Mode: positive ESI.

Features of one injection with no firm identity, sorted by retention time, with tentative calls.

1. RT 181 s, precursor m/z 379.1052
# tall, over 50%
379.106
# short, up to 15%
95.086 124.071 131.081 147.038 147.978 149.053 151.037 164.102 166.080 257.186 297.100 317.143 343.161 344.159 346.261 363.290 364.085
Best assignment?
Fragments with one fitting formula: 131.081 C5H11N2O2+, 95.086 C7H11+.

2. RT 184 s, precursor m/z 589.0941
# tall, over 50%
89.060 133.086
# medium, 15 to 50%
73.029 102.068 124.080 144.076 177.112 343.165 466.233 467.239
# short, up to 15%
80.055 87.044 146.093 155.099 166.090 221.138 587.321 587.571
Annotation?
Fragments with one fitting formula: 144.076 C5H10N3O2+, 89.060 C4H9O2+, 87.044 C4H7O2+, 73.029 C3H5O2+.

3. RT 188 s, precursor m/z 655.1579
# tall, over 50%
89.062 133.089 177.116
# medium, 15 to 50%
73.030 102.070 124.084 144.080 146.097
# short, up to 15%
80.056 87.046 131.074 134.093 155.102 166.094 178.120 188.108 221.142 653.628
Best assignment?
Fragments with one fitting formula: 146.097 C10H12N+, 144.080 C10H10N+.

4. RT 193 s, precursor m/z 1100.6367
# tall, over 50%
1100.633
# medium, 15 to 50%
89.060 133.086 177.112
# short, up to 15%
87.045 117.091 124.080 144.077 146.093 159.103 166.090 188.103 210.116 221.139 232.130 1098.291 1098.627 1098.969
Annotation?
Fragments with one fitting formula: 133.086 C6H13O3+, 117.091 C6H13O2+, 89.060 C4H9O2+.

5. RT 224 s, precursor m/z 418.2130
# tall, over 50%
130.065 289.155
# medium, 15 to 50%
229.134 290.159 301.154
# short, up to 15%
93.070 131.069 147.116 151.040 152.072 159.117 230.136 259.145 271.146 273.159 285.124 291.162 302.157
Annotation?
C25H28N3O3+; most likely C25H27N3O3 as [M+H]+. No structure assigned. Confidence 0.87.
Annotated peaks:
  m/z 301.154 C17H21N2O3+
  m/z 289.155 C16H21N2O3+
  m/z 273.159 C16H21N2O2+
  m/z 229.134 C14H17N2O+
  m/z 130.065 C9H8N+

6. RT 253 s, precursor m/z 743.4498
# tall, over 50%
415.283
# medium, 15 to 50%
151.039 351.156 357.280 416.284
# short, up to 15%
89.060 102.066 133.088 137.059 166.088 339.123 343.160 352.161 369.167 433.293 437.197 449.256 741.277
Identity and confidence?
Fragments with one fitting formula: 102.066 C3H8N3O+, 89.060 C4H9O2+.

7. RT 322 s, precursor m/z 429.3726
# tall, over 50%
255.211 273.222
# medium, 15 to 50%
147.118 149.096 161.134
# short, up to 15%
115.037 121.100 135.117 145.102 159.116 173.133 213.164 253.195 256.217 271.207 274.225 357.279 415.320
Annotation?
C29H49O2+; most likely C29H48O2 as [M+H]+. No structure assigned. Confidence 0.75.
Annotated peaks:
  m/z 357.279 C24H37O2+ (C5H12 lost)
  m/z 273.222 C19H29O+
  m/z 271.207 C19H27O+
  m/z 255.211 C19H27+
  m/z 213.164 C16H21+
  m/z 173.133 C13H17+
  m/z 159.116 C12H15+
  m/z 149.096 C10H13O+
  m/z 147.118 C11H15+
  m/z 145.102 C11H13+
  m/z 135.117 C10H15+
Structure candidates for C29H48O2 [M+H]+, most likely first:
  24Z-ethylidene-cholest-5-en-3beta,22S-diol, CC=C(CC(O)C(C)C1CCC2C3CC=C4CC(O)CCC4(C)C3CCC12C)C(C)C 7%
  CCC(C(C)C)C1OC1C(C)C1CCC2C3CC=C4CC(O)CCC4(C)C3CCC12C 4%
  something else 89%

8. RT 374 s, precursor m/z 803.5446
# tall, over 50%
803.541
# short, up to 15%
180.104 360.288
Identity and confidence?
C48H76NaO8+; most likely C48H76O8 as [M+Na]+. No structure assigned. This ion alone may not settle the call. Confidence 0.70.

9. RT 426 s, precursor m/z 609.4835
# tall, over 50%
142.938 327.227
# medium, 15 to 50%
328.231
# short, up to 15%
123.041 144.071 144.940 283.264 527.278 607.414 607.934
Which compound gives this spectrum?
Tentative composition C35H65N2O6+. This ion alone may not settle the call. Confidence 0.50.
Annotated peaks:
  m/z 327.227 C17H31N2O4+
  m/z 283.264 C18H35O2+

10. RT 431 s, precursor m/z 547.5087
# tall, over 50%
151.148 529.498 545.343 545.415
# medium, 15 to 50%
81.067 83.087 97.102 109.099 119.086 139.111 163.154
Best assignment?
Ion formula C36H67O3+; adduct and structure open.

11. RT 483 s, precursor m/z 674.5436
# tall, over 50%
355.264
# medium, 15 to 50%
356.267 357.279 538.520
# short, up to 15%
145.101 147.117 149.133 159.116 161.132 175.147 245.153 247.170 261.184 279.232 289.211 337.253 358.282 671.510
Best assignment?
[M+H]+ of C42H72O6; probably CCCCCCCCC=CCCCCCCCC(=O)OC1CCC2(C)C(C1)CC(O)C1C2CC(O)C2(C)C(C(C)CCC(=O)O)CCC12 or a near isomer. What was isolated is the M+1 isotope of that ion. Confidence 0.72.

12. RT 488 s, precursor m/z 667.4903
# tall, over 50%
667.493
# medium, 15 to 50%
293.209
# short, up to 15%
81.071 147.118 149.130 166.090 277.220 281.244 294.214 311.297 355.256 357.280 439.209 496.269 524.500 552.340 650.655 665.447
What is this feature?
Tentative composition C40H68NaO6+.

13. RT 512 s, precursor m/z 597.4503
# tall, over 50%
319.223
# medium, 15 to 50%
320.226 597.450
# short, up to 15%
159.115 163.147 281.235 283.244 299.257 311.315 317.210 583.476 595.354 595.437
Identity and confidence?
Tentative composition C36H62NaO5+. This ion alone may not settle the call. Confidence 0.63.
Annotated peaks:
  m/z 597.450 C36H62NaO5+ precursor
  m/z 319.223 C18H32NaO3+
  m/z 317.210 C18H30NaO3+
  m/z 163.147 C12H19+

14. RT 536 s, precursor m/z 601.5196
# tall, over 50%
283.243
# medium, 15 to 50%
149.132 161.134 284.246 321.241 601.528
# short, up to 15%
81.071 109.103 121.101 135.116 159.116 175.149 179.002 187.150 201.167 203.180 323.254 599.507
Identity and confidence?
Tentative composition C39H69O4+. Confidence 0.84.
Annotated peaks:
  m/z 283.243 C21H31+
  m/z 203.180 C15H23+
  m/z 175.149 C13H19+
  m/z 149.132 C11H17+
  m/z 135.116 C10H15+
  m/z 121.101 C9H13+
